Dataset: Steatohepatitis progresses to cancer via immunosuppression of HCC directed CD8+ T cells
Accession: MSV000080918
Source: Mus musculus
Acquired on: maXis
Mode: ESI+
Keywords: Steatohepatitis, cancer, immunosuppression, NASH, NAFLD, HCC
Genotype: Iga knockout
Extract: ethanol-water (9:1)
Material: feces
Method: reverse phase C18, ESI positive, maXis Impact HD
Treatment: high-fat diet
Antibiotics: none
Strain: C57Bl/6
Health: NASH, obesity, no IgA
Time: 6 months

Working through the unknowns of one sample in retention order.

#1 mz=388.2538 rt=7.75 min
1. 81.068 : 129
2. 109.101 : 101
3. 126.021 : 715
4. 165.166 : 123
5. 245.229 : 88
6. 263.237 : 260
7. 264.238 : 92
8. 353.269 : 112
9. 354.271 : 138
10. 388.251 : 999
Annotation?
Tentatively the lipid FA 18:2 amide of taurine (C20H37NO4S, [M+H]+). This scan alone may not settle the call. (p = 0.69).
Peak formulas, by exact mass: 109.101 C8H13+ | 126.021 C2H8NO3S+ | 245.229 C15H33S+ (loss of C5H5NO4) | 263.237 C18H31O+ (loss of C2H7NO3S) | 388.251 C20H38NO4S+ (precursor)

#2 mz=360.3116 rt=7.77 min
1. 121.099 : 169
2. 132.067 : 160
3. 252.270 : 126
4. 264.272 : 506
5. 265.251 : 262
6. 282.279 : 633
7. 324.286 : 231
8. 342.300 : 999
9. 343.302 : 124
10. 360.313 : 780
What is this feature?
Mass differences fit H2O to 342.300.

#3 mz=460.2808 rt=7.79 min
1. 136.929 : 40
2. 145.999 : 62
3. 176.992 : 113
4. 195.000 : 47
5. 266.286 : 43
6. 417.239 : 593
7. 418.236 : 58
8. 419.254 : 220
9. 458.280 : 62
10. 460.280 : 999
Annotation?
Tentative composition C21H44NNaO6P+.

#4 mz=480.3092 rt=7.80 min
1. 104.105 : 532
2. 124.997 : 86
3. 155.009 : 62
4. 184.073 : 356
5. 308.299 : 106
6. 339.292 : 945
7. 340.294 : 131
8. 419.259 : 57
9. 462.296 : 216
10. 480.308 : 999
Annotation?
Ion formula C23H47NO7P+; adduct and structure open. This scan alone may not settle the call.

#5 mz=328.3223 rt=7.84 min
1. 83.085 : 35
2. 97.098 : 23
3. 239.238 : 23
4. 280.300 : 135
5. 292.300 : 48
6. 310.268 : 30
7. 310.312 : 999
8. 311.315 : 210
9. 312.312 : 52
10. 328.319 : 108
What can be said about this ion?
Ion formula C20H42NO2+; adduct and structure open. This scan alone may not settle the call.

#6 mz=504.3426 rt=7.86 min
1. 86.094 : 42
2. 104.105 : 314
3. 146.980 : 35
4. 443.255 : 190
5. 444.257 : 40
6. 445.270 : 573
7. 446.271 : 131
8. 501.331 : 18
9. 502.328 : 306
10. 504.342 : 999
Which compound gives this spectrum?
Ion formula C24H52NNaO6P+; adduct and structure open. This scan alone may not settle the call.

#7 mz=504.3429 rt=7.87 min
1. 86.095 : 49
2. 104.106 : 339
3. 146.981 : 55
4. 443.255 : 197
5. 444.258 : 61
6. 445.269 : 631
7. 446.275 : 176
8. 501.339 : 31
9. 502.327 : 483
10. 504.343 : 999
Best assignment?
Tentatively the lipid LPC O-16:0 (C24H52NO6P, [M+Na]+).

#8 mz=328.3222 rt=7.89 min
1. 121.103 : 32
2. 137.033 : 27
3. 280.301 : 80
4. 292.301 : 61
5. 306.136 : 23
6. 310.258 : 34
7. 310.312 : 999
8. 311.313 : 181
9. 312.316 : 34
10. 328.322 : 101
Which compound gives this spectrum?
Tentative composition C20H42NO2+.

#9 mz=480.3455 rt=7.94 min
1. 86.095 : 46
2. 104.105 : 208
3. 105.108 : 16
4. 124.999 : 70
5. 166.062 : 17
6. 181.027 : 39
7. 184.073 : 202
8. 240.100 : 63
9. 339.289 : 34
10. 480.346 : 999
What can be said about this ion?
Ion formula C24H51NO6P+; adduct and structure open. This scan alone may not settle the call.

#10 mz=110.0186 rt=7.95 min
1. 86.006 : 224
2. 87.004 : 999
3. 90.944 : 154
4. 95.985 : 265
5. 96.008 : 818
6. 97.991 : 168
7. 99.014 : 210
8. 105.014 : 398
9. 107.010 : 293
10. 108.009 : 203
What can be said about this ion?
Unassigned.

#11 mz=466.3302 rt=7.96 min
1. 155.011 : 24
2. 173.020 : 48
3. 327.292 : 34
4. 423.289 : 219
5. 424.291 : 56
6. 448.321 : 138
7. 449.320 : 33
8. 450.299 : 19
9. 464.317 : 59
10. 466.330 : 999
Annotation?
Ranked ion formulas (unconfirmed): C30H44NO3+ 0.72. Top candidate: [M+H]+ of C30H43NO3. Under C30H44NO3+: assigned ions: 450.299 C29H40NO3+, 448.321 C30H42NO2+, 423.289 C28H39O3+.

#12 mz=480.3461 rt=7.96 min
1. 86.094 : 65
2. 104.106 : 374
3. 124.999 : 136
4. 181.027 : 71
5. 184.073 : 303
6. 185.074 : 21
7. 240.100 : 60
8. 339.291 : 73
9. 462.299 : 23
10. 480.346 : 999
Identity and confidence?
Ion formula C24H51NO6P+; adduct and structure open. This scan alone may not settle the call.

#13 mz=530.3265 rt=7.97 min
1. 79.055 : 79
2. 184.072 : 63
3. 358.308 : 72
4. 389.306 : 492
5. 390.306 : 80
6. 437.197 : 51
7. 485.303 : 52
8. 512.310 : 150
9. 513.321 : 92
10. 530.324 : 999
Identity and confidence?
Tentative composition C27H49NO7P+. (p = 0.56).
Peak formulas, by exact mass: 79.055 C6H7+ | 184.072 C5H15NO4P+ | 358.308 C24H40NO+ (loss of C3H9O6P) | 485.303 C26H46O6P+ (loss of CH3NO) | 512.310 C27H47NO6P+ (loss of H2O) | 513.321 C27H48NO6P+• | 530.324 C27H49NO7P+ (precursor)

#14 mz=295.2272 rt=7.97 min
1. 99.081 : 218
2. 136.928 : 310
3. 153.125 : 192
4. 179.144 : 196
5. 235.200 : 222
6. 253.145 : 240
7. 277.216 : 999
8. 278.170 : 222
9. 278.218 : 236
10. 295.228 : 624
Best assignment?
Mass differences fit H2O to 277.216.

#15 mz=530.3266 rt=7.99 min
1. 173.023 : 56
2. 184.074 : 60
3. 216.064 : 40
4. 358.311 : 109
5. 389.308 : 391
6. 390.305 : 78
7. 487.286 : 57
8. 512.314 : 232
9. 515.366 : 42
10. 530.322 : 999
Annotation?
Tentative composition C27H49NO7P+. This scan alone may not settle the call.

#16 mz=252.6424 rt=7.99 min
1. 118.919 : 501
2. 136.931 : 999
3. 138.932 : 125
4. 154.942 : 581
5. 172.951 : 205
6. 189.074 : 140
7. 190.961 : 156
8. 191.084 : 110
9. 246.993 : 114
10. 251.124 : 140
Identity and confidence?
Likely inorganic or metal-containing ion. This scan alone may not settle the call. (p = 0.78)

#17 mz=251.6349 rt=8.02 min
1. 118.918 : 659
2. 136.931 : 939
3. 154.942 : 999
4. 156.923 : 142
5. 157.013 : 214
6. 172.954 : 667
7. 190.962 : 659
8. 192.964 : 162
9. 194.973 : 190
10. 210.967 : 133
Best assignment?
Likely inorganic or metal-containing ion. (p = 0.80)

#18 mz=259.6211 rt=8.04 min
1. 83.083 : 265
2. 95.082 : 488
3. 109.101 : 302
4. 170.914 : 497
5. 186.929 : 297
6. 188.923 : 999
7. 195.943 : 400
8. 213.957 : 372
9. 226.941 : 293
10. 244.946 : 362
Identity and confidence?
Likely inorganic or metal-containing ion. (p = 0.65)

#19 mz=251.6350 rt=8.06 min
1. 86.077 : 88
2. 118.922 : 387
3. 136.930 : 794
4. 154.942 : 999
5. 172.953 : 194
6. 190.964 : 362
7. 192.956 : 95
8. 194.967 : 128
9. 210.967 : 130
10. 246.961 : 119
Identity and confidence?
Likely inorganic or metal-containing ion. (p = 0.80)

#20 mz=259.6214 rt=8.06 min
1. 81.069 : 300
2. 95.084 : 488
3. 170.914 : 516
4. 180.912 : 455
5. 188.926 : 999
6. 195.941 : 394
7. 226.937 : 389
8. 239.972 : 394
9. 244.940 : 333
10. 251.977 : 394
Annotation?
Unassigned.

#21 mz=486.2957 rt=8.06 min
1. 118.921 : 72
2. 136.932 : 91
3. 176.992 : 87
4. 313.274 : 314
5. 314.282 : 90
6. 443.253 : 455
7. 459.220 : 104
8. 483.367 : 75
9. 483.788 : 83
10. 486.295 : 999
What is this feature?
Probably LPE O-18:2, C23H46NO6P, as [M+Na]+. (p = 0.78).
Peak formulas, by exact mass: 176.992 C3H7NaO5P+ | 313.274 C19H37O3+ (loss of C4H9NNaO3P) | 314.282 C22H36N+ (loss of CH10NaO6P) | 443.253 C21H41NaO6P+ (loss of C2H5N) | 486.295 C23H46NNaO6P+ (precursor)

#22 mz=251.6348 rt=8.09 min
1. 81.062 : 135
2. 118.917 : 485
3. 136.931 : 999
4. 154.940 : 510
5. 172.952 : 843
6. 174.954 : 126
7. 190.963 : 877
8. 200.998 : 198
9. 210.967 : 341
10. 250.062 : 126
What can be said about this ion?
Likely inorganic or metal-containing ion. (p = 0.80)

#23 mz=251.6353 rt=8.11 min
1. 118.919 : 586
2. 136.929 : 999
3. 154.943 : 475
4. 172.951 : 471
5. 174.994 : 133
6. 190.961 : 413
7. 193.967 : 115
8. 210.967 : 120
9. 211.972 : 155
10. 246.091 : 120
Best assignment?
Likely inorganic or metal-containing ion. (p = 0.80)

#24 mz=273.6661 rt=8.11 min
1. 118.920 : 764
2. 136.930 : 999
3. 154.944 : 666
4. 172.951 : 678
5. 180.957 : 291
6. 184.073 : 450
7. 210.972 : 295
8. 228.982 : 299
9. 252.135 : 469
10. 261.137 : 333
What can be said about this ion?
Likely inorganic or metal-containing ion. (p = 0.80)

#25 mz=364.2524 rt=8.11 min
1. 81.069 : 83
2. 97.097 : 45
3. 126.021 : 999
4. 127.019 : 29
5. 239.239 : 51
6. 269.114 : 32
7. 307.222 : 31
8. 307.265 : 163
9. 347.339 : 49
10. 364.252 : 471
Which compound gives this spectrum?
[M+H]+ of C18H37NO4S; probably Tau-C16:0, CCCCCCCCCCCCCCCC(=O)NCCS(=O)(=O)O or a near isomer. (p = 0.74).
Peak formulas, by exact mass: 81.069 C6H9+ | 126.021 C2H8NO3S+ | 364.252 C18H38NO4S+ (precursor)
Ranked candidates for C18H37NO4S [M+H]+: Tau-C16:0, CCCCCCCCCCCCCCCC(=O)NCCS(=O)(=O)O 34% | something else 66%

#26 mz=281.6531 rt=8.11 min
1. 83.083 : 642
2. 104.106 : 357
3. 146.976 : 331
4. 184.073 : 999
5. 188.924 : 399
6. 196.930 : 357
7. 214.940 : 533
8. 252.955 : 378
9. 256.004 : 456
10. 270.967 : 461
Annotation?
Unassigned.

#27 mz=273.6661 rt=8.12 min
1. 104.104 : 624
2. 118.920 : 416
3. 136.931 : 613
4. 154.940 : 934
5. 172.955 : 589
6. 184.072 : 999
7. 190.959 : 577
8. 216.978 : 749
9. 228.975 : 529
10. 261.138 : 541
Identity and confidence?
Likely inorganic or metal-containing ion. (p = 0.80)

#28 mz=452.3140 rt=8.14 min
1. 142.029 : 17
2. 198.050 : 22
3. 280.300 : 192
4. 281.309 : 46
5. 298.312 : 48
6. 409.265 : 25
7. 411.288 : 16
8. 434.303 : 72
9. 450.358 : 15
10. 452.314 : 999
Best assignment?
Probably LPE O-17:1, C22H46NO6P, as [M+H]+. (p = 0.74).
Peak formulas, by exact mass: 280.300 C19H38N+ (loss of C3H9O6P) | 434.303 C22H45NO5P+ (loss of H2O) | 452.314 C22H47NO6P+ (precursor)

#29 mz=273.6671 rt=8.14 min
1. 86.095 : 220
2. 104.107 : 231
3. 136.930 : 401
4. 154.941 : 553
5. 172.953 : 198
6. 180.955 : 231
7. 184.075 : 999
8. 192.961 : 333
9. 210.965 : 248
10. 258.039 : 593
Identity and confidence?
Likely inorganic or metal-containing ion. This scan alone may not settle the call. (p = 0.78)

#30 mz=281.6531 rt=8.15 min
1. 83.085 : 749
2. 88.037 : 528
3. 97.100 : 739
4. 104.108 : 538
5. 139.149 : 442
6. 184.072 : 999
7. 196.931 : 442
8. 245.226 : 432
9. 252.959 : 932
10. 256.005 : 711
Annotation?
No annotation.

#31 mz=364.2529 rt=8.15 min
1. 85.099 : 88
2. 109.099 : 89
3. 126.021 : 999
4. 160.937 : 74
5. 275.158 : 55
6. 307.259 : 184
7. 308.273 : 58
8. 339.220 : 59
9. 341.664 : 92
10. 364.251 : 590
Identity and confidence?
[M+H]+ of C18H37NO4S; probably Tau-C16:0, CCCCCCCCCCCCCCCC(=O)NCCS(=O)(=O)O or a near isomer. (p = 0.74).
Peak formulas, by exact mass: 126.021 C2H8NO3S+ | 364.251 C18H38NO4S+ (precursor)
Ranked candidates for C18H37NO4S [M+H]+: Tau-C16:0, CCCCCCCCCCCCCCCC(=O)NCCS(=O)(=O)O 45% | something else 55%

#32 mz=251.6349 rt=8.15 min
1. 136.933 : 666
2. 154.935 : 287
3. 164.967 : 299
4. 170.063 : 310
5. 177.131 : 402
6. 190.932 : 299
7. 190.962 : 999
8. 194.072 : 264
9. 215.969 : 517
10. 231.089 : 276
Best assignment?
Likely inorganic or metal-containing ion. This scan alone may not settle the call. (p = 0.78)

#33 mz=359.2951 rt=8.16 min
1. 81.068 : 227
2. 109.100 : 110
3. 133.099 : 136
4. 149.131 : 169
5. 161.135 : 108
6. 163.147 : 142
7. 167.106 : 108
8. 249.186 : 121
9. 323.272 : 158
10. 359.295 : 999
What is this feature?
Ion formula C24H39O2+; adduct and structure open.

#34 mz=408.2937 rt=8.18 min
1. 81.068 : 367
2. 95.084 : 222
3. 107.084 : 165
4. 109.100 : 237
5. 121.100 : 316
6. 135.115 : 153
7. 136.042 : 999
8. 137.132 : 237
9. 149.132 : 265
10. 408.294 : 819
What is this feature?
Tentative composition C24H42NO2S+. This scan alone may not settle the call. (p = 0.72).
Peak formulas, by exact mass: 109.100 C8H13+ | 121.100 C9H13+ | 136.042 C4H10NO2S+ | 137.132 C10H17+ | 149.132 C11H17+ | 408.294 C24H42NO2S+ (precursor)
Ranked candidates for C24H41NO2S [M+H]+: COC(=O)C(CS)NCC=C(C)CCC=C(C)CCC=C(C)CCC=C(C)C 30% | COC(=O)C(N)CSCC=C(C)CCC=C(C)CCC=C(C)CCC=C(C)C 3% | something else 67%
